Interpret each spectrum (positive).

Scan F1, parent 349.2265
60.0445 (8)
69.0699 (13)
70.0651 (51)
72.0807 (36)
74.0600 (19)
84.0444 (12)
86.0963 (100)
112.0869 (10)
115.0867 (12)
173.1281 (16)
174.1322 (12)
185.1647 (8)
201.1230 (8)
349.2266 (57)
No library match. Formula candidates: C15H33N4O3S+ (85% of fragment height); C23H29N2O+ (65% of fragment height). Low-mass fragments fit 173.1281 C8H17N2O2+, 115.0867 C5H11N2O+, 112.0869 C5H10N3+, 86.0963 C5H12N+, 84.0444 C4H6NO+, 74.0600 C3H8NO+, 72.0807 C4H10N+, 70.0651 C4H8N+, 69.0699 C5H9+, 60.0445 C2H6NO+. It comes off at 1.4 min.

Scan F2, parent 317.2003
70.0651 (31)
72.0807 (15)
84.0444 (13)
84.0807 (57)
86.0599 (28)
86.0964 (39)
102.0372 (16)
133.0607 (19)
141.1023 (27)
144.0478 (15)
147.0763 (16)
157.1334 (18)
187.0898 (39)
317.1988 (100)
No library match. Formula candidates: C14H29N4O2S+ (86% of fragment height). Low-mass fragments fit 157.1334 C8H17N2O+, 141.1023 C7H13N2O+, 86.0964 C5H12N+, 86.0599 C4H8NO+, 84.0807 C5H10N+, 84.0444 C4H6NO+, 72.0807 C4H10N+, 70.0651 C4H8N+. It comes off at 1.2 min.

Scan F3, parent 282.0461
72.0807 (29) "C4H10N+"
97.0107 (16) "C5H5S+ (loss of C4H11NO5S)"
101.0054 (24) "C4H5OS+ (loss of C5H11NO4S)"
115.0211 (45) "C5H7OS+ (loss of C4H9NO4S)"
119.0492 (18) "C8H7O+ (loss of CH9NO4S2)"
122.0270 (62) "C3H8NO2S+ (loss of C6H8O3S)"
136.0618 (49)
136.0757 (100) "C8H10NO+ (loss of CH6O4S2)"
137.0794 (22)
158.0267 (22) "C6H8NO2S+ (loss of C3H8O3S)"
182.0270 (15) "C8H8NO2S+ (loss of CH8O3S)"
228.0142 (27) "C9H10NO2S2+ (loss of 3 H2O)"
264.0354 (39) "C9H14NO4S2+ (loss of H2O)"
282.0465 (24) "C9H16NO5S2+ precursor"
Best ion formula, uncertain: C9H16NO5S2+. Estimated probability 0.80. It comes off at 1.6 min.
Structure candidates for C9H15NO5S2 [M+H]+, most likely first: CC(C(=O)O)C(CS)C(=O)NC(CS)C(=O)O, p=16% | COC(=O)CC(CS)C(=O)NC(CS)C(=O)O, p=6% | O=C(O)CSCC(=O)NC(CCCS)C(=O)O (in silico), p=3% | other, p=75%

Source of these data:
Species: Mus musculus
Instrument: Q Exactive
Sample: material: cecum; extract: 70% methanol
Title: BAAT knockout mouse metabolome
